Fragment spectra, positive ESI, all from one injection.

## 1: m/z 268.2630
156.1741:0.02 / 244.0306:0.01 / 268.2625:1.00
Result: Likely formula C17H33NO ([M+H]+, ion C17H34NO+). (p = 0.76). Elutes at 8.5 min.
Peak assignments: m/z 156.1741 C10H22N+ | m/z 268.2625 C17H34NO+ precursor

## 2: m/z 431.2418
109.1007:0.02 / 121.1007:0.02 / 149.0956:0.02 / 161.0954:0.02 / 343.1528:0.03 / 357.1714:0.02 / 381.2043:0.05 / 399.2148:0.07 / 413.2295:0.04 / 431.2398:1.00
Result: Tentative formulas, best first: C25H35O6+ (74% of fragment height). Assuming C25H35O6+: fragments: 413.2295 C25H33O5+, 399.2148 C24H31O5+, 381.2043 C24H29O4+, 343.1528 C20H23O5+, 161.0954 C11H13O+, 149.0956 C10H13O+, 121.1007 C9H13+, 109.1007 C8H13+. Precursor loses H2O to 413.2295, CH4O to 399.2148. Elutes at 8.7 min.

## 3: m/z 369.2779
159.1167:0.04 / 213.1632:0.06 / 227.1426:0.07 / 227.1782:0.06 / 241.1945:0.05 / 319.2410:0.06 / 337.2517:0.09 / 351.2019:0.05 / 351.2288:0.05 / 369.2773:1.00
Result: Likely formula C25H40O4 ([M+H-2H2O]+, ion C25H37O2+). (p = 0.87). Elutes at 8.8 min.
Peak assignments: m/z 159.1167 C12H15+ | m/z 213.1632 C16H21+ | m/z 227.1426 C16H19O+ | m/z 227.1782 C17H23+ | m/z 241.1945 C18H25+ | m/z 319.2410 C24H31+ (CH6O2 lost) | m/z 337.2517 C24H33O+ (CH4O lost) | m/z 369.2773 C25H37O2+ precursor

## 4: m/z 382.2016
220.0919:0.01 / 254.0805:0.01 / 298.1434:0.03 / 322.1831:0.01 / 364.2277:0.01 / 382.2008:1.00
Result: Likely formula C18H33NO4S ([M+Na]+, ion C18H33NNaO4S+). Another ion of the same compound would help confirm this. (p = 0.78). Elutes at 9.2 min.
Peak assignments: m/z 254.0805 C10H17NNaO3S+ | m/z 298.1434 C13H25NNaO3S+ (C5H8O lost) | m/z 322.1831 C18H28NO2S+ (H5NaO2 lost) | m/z 382.2008 C18H33NNaO4S+ precursor

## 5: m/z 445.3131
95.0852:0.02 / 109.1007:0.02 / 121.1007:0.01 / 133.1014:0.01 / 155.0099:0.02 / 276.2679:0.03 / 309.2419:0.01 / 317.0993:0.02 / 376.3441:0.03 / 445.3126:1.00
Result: Composition C22H46NaO7+; not identified further. Another ion of the same compound would help confirm this. (p = 0.96). Elutes at 9.2 min.
Peak assignments: m/z 95.0852 C7H11+ | m/z 109.1007 C8H13+ | m/z 121.1007 C9H13+ | m/z 133.1014 C10H13+ | m/z 309.2419 C19H33O3+ | m/z 445.3126 C22H46NaO7+ precursor

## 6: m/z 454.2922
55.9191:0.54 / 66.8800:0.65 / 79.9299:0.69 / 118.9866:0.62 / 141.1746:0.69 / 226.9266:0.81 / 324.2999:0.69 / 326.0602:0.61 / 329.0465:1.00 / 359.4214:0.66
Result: Best ion formula, uncertain: C21H45NO7P+. Elutes at 9.3 min.

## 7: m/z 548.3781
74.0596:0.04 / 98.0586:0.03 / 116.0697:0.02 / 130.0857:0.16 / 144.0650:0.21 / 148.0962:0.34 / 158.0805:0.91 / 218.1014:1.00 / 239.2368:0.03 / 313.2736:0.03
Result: Tentative formulas, best first: C28H54NO9+ (79% of fragment height). Assuming C28H54NO9+: main product ions: 218.1014 C9H16NO5+, 158.0805 C7H12NO3+, 148.0962 C6H14NO3+, 144.0650 C6H10NO3+, 130.0857 C6H12NO2+. Elutes at 9.4 min.

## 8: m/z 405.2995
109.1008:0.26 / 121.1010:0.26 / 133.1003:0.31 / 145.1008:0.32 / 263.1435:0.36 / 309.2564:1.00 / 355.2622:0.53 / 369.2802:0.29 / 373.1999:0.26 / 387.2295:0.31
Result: Likely formula C25H40O4 ([M+H]+, ion C25H41O4+). (p = 0.81). Elutes at 9.5 min.
Peak assignments: m/z 109.1008 C8H13+ | m/z 121.1010 C9H13+ | m/z 133.1003 C10H13+ | m/z 145.1008 C11H13+ | m/z 309.2564 C23H33+ (C2H8O4 lost) | m/z 355.2622 C24H35O2+ (CH6O2 lost)
Ranked candidates for C25H40O4 [M+H]+: COC1CCC2(C)C(CCC3C2CC(=O)C2(C)C(C(C)CCC(=O)O)CCC32)C1: 19% | something else: 81%

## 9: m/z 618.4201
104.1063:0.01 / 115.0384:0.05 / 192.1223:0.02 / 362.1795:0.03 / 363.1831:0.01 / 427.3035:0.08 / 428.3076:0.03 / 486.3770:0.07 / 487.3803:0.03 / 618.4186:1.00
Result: Precursor loses C5H8O4 to 486.3770. Small ions: 115.0384 C5H7O3+, 104.1063 C5H14NO+. Commonly read as 104.1063 (choline), though other structures fit. Elutes at 9.7 min.

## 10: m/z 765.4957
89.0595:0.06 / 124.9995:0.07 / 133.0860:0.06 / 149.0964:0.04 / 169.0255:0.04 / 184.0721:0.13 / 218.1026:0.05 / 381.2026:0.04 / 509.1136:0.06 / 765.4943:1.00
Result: Small ions: 89.0595 C4H9O2+. Commonly read as 89.0595 (polyethylene glycol unit), though other structures fit. Elutes at 9.7 min.

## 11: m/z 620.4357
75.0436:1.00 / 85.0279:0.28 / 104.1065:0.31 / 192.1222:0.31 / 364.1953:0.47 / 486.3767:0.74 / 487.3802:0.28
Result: Best ion formula, uncertain: C32H62NO10+. A better scan would help confirm this. (p = 0.87). Elutes at 9.8 min.
Peak assignments: m/z 75.0436 C3H7O2+ | m/z 85.0279 C4H5O2+ | m/z 192.1222 C8H18NO4+ | m/z 364.1953 C16H30NO8+ | m/z 486.3767 C27H52NO6+

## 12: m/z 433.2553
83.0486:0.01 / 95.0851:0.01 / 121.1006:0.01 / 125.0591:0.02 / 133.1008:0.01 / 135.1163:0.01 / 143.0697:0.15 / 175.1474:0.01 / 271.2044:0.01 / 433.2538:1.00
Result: Likely formula C23H38O6 ([M+Na]+, ion C23H38NaO6+). A better scan would help confirm this. (p = 0.76). Elutes at 10.1 min.
Peak assignments: m/z 83.0486 C5H7O+ | m/z 95.0851 C7H11+ | m/z 121.1006 C9H13+ | m/z 125.0591 C7H9O2+ | m/z 133.1008 C10H13+ | m/z 135.1163 C10H15+ | m/z 143.0697 C7H11O3+ | m/z 175.1474 C13H19+ | m/z 271.2044 C19H27O+ | m/z 433.2538 C23H38NaO6+ precursor

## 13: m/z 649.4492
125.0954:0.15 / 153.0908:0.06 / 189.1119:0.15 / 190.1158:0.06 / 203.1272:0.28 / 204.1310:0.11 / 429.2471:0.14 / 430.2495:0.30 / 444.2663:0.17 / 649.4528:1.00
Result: Small ions: 153.0908 C9H13O2+, 125.0954 C8H13O+. Elutes at 10.1 min.

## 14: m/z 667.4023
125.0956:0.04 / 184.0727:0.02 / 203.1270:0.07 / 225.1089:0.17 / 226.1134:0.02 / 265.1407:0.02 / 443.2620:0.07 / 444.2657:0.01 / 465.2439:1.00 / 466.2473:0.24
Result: Likely formula C34H60O11 ([M+Na]+, ion C34H60NaO11+). (p = 0.75). Elutes at 10.2 min.
Peak assignments: m/z 203.1270 C10H19O4+ | m/z 225.1089 C10H18NaO4+ | m/z 443.2620 C23H39O8+ | m/z 465.2439 C23H38NaO8+

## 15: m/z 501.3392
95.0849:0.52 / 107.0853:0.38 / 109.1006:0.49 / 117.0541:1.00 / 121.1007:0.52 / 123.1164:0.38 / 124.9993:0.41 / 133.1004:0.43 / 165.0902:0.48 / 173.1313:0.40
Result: Small ions: 173.1313 C13H17+, 133.1004 C10H13+, 123.1164 C9H15+, 121.1007 C9H13+, 117.0541 C5H9O3+, 109.1006 C8H13+, 107.0853 C8H11+, 95.0849 C7H11+. Elutes at 10.5 min.

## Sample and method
Source given for the study: environmental samples
MS platform: LTQ Orbitrap Elite
Material: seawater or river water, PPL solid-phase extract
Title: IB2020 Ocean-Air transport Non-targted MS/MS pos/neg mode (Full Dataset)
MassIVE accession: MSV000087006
